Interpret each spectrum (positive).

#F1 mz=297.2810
INTENSE [> 33 %]: 57.0709 [C4H9+], 69.0708 [C5H9+], 71.0865 [C5H11+], 83.0863 [C6H11+], 95.0863 [C7H11+], 97.1016 [C7H13+], 121.1017 [C9H13+], 135.1172 [C10H15+], 247.2402, 265.2525 [C18H33O+ (CH4O lost)]
Interpretation: The ion is C19H37O2+. Class: Fatty Acyls. RT 26.3 min.

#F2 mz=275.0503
INTENSE [> 33 %]: 239.0274 [C13H7N2OS+ (2 H2O lost)], 257.0380 [C13H9N2O2S+ (H2O lost)]
MODERATE [8–33 %]: 275.0483 [C13H11N2O3S+ precursor]
FAINT [≤ 8 %]: 213.1106
Interpretation: Best ion formula, uncertain: C13H11N2O3S+. RT 26.5 min.

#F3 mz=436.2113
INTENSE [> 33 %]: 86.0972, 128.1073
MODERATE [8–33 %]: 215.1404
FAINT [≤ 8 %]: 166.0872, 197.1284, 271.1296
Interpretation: Fragments with one fitting formula: 86.0972 C5H12N+. Commonly read as 86.0972 (leucine or isoleucine immonium), though other structures fit. Formula candidates: C21H30N3O7+ 0.13. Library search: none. RT 26.5 min.

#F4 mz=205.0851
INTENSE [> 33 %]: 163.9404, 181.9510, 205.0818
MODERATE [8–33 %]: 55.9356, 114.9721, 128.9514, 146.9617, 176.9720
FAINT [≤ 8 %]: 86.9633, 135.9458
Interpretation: Reads as inorganic or metal-containing ion. RT 26.5 min.

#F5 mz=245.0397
INTENSE [> 33 %]: 203.0274 [C10H7N2OS+ (C2H2O lost)], 217.0431 [C11H9N2OS+ (CO lost)], 245.0380 [C12H9N2O2S+ precursor]
MODERATE [8–33 %]: 70.0660, 120.0810, 171.0553 [C10H7N2O+ (C2H2OS lost)], 190.0321 [C10H8NOS+ (C2HNO lost)], 202.0318 [C11H8NOS+ (HNCO lost)], 212.0580 [C12H8N2O2+•], 227.0816
Interpretation: Ion C12H9N2O2S+, likely [M+H]+ of C12H8N2O2S; structure open. RT 26.6 min.

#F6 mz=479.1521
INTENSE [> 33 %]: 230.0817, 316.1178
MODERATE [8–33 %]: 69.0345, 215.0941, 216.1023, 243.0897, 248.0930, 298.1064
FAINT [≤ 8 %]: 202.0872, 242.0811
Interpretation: Fragments with one fitting formula: 69.0345 C4H5O+. Formula candidates: C18H27N2O13+ 0.12. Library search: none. RT 26.8 min.

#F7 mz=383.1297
INTENSE [> 33 %]: 69.0345 [C4H5O+], 168.0480 [C8H10NOS+], 170.0638 [C8H12NOS+], 194.0634 [C10H12NOS+], 222.0587 [C11H12NO2S+], 239.0846 [C11H15N2O2S+], 297.0902 [C13H17N2O4S+ (C4H6O2 lost)]
MODERATE [8–33 %]: 128.0350 [C5H6NO3+], 152.0526 [C8H10NS+], 238.0911 [C12H16NO2S+]
Interpretation: Ion C17H23N2O6S+, likely [M+H]+ of C17H22N2O6S; structure open. Class: Carboxylic acids and derivatives. RT 26.9 min.

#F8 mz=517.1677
INTENSE [> 33 %]: 354.1337
MODERATE [8–33 %]: 248.0741 [C13H14NO2S+], 261.0812 [C11H17O5S+], 336.1229 [C20H18NO4+], 386.1063 [C20H20NO5S+], 412.1226 [C22H22NO5S+]
FAINT [≤ 8 %]: 350.1200, 368.1315 [C21H22NO3S+], 388.1219 [C20H22NO5S+], 394.1108 [C22H20NO4S+]
Interpretation: Ion C25H29N2O8S+, likely [M+H]+ of C25H28N2O8S; structure open. RT 26.9 min.

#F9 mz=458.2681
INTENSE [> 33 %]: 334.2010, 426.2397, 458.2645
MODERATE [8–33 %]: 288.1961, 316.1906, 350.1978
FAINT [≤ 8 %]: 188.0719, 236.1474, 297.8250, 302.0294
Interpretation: Precursor loses CH4O to 426.2397. Formula candidates: C23H41NO6P+ 0.49; C25H36N3O5+ 0.27. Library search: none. RT 26.9 min.

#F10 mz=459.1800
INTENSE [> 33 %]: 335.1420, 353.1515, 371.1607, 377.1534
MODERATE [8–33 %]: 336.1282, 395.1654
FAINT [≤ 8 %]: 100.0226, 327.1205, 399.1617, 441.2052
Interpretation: Formula: undetermined. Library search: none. RT 26.9 min.

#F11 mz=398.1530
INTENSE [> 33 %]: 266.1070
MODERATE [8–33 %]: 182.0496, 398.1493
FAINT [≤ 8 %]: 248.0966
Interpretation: [M+H]+ of C16H23N5O5S, probably 2-Methylthioribosyl-trans-zeatin, CSc1nc(NCC=C(C)CO)c2ncn(C3OC(CO)C(O)C3O)c2n1. RT 27.0 min.
Chance of each structure for C16H23N5O5S [M+H]+: 2-Methylthioribosyl-trans-zeatin, CSc1nc(NCC=C(C)CO)c2ncn(C3OC(CO)C(O)C3O)c2n1: 0.71 | none of these: 0.29

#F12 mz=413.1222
INTENSE [> 33 %]: 182.0636 [C9H12NOS+]
MODERATE [8–33 %]: 118.0656 [C8H8N+], 146.0599 [C9H8NO+], 160.0761 [C10H10NO+], 208.0433 [C10H10NO2S+], 250.0900 [C13H16NO2S+], 282.0630 [C13H16NO2S2+], 284.0779 [C13H18NO2S2+]
FAINT [≤ 8 %]: 187.0991, 220.0800 [C12H14NOS+]
Interpretation: Best ion formula, uncertain: C18H25N2O5S2+. RT 27.0 min.

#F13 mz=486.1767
INTENSE [> 33 %]: 86.0609 [C4H8NO+], 170.0633 [C8H12NOS+], 255.1163
MODERATE [8–33 %]: 76.0224 [C2H6NS+], 118.0325 [C4H8NOS+], 144.0481 [C6H10NOS+], 146.0273 [C5H8NO2S+], 204.0695 [C8H14NO3S+], 237.1051 [C12H17N2OS+], 238.0904 [C12H16NO2S+]
Interpretation: Best ion formula, uncertain: C21H32N3O6S2+. RT 27.3 min.

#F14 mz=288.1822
INTENSE [> 33 %]: 95.0862 [C7H11+], 137.0961 [C9H13O+], 174.0551, 228.1022, 235.1330 [C14H19O3+ (2 H2O + NH3 lost)]
MODERATE [8–33 %]: 109.1015 [C8H13+], 127.0391 [C6H7O3+], 143.0339 [C6H7O4+], 153.0543 [C8H9O3+], 210.0916
Interpretation: Ion C14H26NO5+, likely [M+NH4]+ of C14H22O5; structure open. RT 27.5 min.

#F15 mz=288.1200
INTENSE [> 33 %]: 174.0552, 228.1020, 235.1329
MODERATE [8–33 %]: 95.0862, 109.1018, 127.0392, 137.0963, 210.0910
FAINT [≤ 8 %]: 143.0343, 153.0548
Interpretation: Fragments with one fitting formula: 109.1018 C8H13+, 95.0862 C7H11+. Formula: undetermined. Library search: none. RT 27.6 min.

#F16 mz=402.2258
INTENSE [> 33 %]: 86.0972 [C5H12N+], 128.1075 [C7H14NO+]
MODERATE [8–33 %]: 239.1181 [C15H15N2O+], 243.1348 [C11H19N2O4+], 271.1297 [C12H19N2O5+]
FAINT [≤ 8 %]: 132.1024 [C6H14NO2+], 215.1411
Interpretation: Best ion formula, uncertain: C18H32N3O7+. RT 27.7 min.

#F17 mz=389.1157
INTENSE [> 33 %]: 260.0715 [C12H15NNaO2S+], 389.1140 [C17H22N2NaO5S+ precursor]
MODERATE [8–33 %]: 152.0316 [C5H7NNaO3+], 168.0476 [C8H10NOS+], 184.0039, 301.0983 [C14H18N2NaO2S+ (C3H4O3 lost)], 303.0780 [C13H16N2NaO3S+ (C4H6O2 lost)], 347.1039 [C15H20N2NaO4S+ (C2H2O lost)]
FAINT [≤ 8 %]: 236.0732 [C10H15NNaO2S+], 262.0517 [C11H13NNaO3S+]
Interpretation: Best ion formula, uncertain: C17H22N2NaO5S+. RT 27.8 min.

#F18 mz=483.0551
INTENSE [> 33 %]: 162.0220 [C5H8NO3S+], 230.0451 [C12H8NO4+], 244.0603 [C13H10NO4+], 245.0683
MODERATE [8–33 %]: 243.0531, 249.0221, 274.0141, 276.0328 [C13H10NO4S+], 320.0232 [C14H10NO6S+], 322.0378
Interpretation: Best ion formula, uncertain: C19H19N2O9S2+. RT 27.8 min.

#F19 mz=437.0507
INTENSE [> 33 %]: 246.0221 [C12H8NO3S+], 274.0168 [C13H8NO4S+]
MODERATE [8–33 %]: 122.0275 [C3H8NO2S+], 130.0499 [C5H8NO3+], 162.0220 [C5H8NO3S+], 289.9940 [C13H8NO3S2+], 305.9896 [C13H8NO4S2+]
FAINT [≤ 8 %]: 164.0384 [C5H10NO3S+]
Interpretation: Ion C18H17N2O7S2+, likely [M+H]+ of C18H16N2O7S2; structure open. RT 28.0 min.

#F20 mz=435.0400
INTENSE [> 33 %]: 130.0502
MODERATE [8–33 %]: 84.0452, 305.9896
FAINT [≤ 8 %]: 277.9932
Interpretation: Fragments with one fitting formula: 130.0502 C5H8NO3+, 84.0452 C4H6NO+. Commonly read as 84.0452 (glutamate or glutamine fragment), though other structures fit. Formula: undetermined. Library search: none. RT 28.1 min.

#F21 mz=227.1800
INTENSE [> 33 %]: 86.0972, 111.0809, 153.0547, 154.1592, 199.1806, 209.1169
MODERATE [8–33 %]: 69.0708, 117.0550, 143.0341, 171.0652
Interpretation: Fragments with one fitting formula: 69.0708 C5H9+. Formula: undetermined. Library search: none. RT 28.1 min.

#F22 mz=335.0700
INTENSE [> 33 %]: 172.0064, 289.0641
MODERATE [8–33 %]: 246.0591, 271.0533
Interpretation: Precursor loses CH2O2 to 289.0641, CH2O2 + H2O to 271.0533. Formula candidates: C15H15N2O5S+ 0.35. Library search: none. RT 28.3 min.

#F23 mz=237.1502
INTENSE [> 33 %]: 121.1015 [C9H13+], 201.1276 [C14H17O+ (2 H2O lost)]
MODERATE [8–33 %]: 93.0705 [C7H9+], 117.0555 [C5H9O3+], 139.1123 [C9H15O+ (C5H6O2 lost)], 175.1119 [C12H15O+ (C2H6O2 lost)], 181.0870 [C10H13O3+ (C4H8 lost)], 213.9233, 219.1372, 237.1476 [C14H21O3+ precursor]
Interpretation: Ion C14H21O3+, likely [M+H]+ of C14H20O3; structure open. RT 28.4 min.

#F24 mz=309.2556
INTENSE [> 33 %]: 204.1022, 250.2165 [C16H28NO+ (C2H5NO lost)], 267.2430 [C16H31N2O+ (C2H2O lost)], 309.2534 [C18H33N2O2+ precursor]
MODERATE [8–33 %]: 245.0441, 292.1909
FAINT [≤ 8 %]: 166.1227 [C10H16NO+], 206.1906 [C14H24N+], 291.0498
Interpretation: Best ion formula, uncertain: C18H33N2O2+. RT 28.4 min.
Chance of each structure for C18H32N2O2 [M+H]+: CC(=O)NCC1C=C(C)C(CC(=O)NC(C)C)CC1C(C)C (in silico): 0.10 | N-[4-[2-(4-acetamidocyclohexyl)ethyl]cyclohexyl]acetamide, CC(=O)NC1CCC(CCC2CCC(NC(C)=O)CC2)CC1: 0.04 | none of these: 0.86

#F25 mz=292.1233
INTENSE [> 33 %]: 76.0225 [C2H6NS+], 111.0809 [C7H11O+], 118.0324 [C4H8NOS+], 146.0272 [C5H8NO2S+], 186.0952 [C9H16NOS+]
MODERATE [8–33 %]: 55.0190 [C3H3O+], 129.0914 [C7H13O2+], 130.0503 [C5H8NO3+], 210.0951 [C11H16NOS+ (CH6O4 lost)], 233.0849 [C10H17O4S+ (C2H5NO lost)]
Interpretation: Ion C12H22NO5S+, likely [M+H]+ of C12H21NO5S; structure open. Class: Carboxylic acids and derivatives. RT 28.5 min.

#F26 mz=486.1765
INTENSE [> 33 %]: 86.0608 [C4H8NO+], 170.0633 [C8H12NOS+], 255.1161
MODERATE [8–33 %]: 76.0225 [C2H6NS+], 118.0327 [C4H8NOS+], 146.0266 [C5H8NO2S+], 152.0531 [C8H10NS+], 204.0700 [C8H14NO3S+], 237.1063 [C12H17N2OS+], 238.0897 [C12H16NO2S+]
Interpretation: Best ion formula, uncertain: C21H32N3O6S2+. RT 28.5 min.

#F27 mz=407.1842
INTENSE [> 33 %]: 371.1600 [C20H23N2O5+ (2 H2O lost)], 389.1706 [C20H25N2O6+ (H2O lost)]
MODERATE [8–33 %]: 313.1166, 353.1487, 407.1814 [C20H27N2O7+ precursor]
FAINT [≤ 8 %]: 301.1186 [C16H17N2O4+], 303.1341 [C16H19N2O4+], 329.1130 [C17H17N2O5+ (C3H10O2 lost)], 331.1292 [C17H19N2O5+ (C3H8O2 lost)]
Interpretation: Ion C20H27N2O7+, likely [M+H]+ of C20H26N2O7; structure open. RT 28.5 min.

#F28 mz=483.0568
INTENSE [> 33 %]: 162.0219 [C5H8NO3S+], 230.0448 [C12H8NO4+], 244.0606 [C13H10NO4+], 245.0683
MODERATE [8–33 %]: 243.0536, 249.0217, 274.0171 [C13H8NO4S+], 276.0314, 320.0227 [C14H10NO6S+], 322.0381
Interpretation: Best ion formula, uncertain: C19H19N2O9S2+. RT 28.5 min.

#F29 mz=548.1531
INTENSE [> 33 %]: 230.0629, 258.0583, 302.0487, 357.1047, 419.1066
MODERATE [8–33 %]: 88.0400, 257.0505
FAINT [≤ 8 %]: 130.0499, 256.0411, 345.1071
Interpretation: Precursor loses C5H7NO3 to 419.1066. Fragments with one fitting formula: 130.0499 C5H8NO3+, 88.0400 C3H6NO2+. Formula: undetermined. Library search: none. RT 28.6 min.

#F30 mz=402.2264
INTENSE [> 33 %]: 86.0971 [C5H12N+], 128.1073 [C7H14NO+]
MODERATE [8–33 %]: 116.0710 [C5H10NO2+], 215.1391 [C10H19N2O3+], 271.1307 [C12H19N2O5+]
FAINT [≤ 8 %]: 243.1338 [C11H19N2O4+], 289.1389 [C12H21N2O6+]
Interpretation: Best ion formula, uncertain: C18H32N3O7+. RT 28.6 min.

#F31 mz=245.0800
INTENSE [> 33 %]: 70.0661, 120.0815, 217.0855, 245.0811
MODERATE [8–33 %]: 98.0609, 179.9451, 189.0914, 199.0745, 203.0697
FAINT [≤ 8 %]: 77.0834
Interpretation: Precursor loses CO to 217.0855, C2H2O to 203.0697, CH2O2 to 199.0745. Fragments with one fitting formula: 98.0609 C5H8NO+, 70.0661 C4H8N+. Commonly read as 70.0661 (proline immonium), though other structures fit. Formula: undetermined. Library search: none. RT 28.6 min.

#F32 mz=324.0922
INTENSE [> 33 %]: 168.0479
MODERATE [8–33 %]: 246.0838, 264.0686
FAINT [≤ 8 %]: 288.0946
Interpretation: Formula candidates: C15H18NO5S+ 0.57. Top candidate: [M+H]+ of C15H17NO5S. If C15H18NO5S+: assigned ions: 264.0686 C13H14NO3S+, 168.0479 C8H10NOS+. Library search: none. RT 28.6 min.

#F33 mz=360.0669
INTENSE [> 33 %]: 239.0274 [C13H7N2OS+], 241.0430 [C13H9N2OS+], 267.0223, 285.0328 [C14H9N2O3S+ (piece *C(=O)C1=NC(C(=O)O)=C(c2c[nH]c3ccccc23)SC1)], 342.0543 [C16H12N3O4S+ (H2O lost)]
MODERATE [8–33 %]: 160.0217 [C9H6NS+], 208.0633 [C13H8N2O+•], 257.0383 [C13H9N2O2S+ (piece *C1=NC(C(=O)O)=C(c2c[nH]c3ccccc23)SC1)], 296.0488 [C15H10N3O2S+ (CH2O2 + H2O lost)], 314.0592 [C15H12N3O3S+ (CH2O2 lost)]
Interpretation: [M+H]+ of C16H13N3O5S, probably Indolokine A8, O=C(O)CNC(=O)C1=NC(C(=O)O)=C(c2c[nH]c3ccccc23)SC1. Class: Carboxylic acids and derivatives. RT 28.9 min.
Chance of each structure for C16H13N3O5S [M+H]+: Indolokine A8, O=C(O)CNC(=O)C1=NC(C(=O)O)=C(c2c[nH]c3ccccc23)SC1: 0.74 | none of these: 0.26

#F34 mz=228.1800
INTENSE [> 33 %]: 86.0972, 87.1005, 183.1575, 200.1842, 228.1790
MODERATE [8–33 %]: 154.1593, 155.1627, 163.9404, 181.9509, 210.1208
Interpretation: Best ion formula, uncertain: C12H23N2O2+. The selected precursor is its M+1 isotope peak. RT 28.9 min.

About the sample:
Organism or sample type: Streptomyces coelicolor
Instrument: Diones UltiMate 3000
Preparation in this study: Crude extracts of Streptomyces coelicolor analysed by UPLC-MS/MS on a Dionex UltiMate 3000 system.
Data set: Streptomyces data August 2019
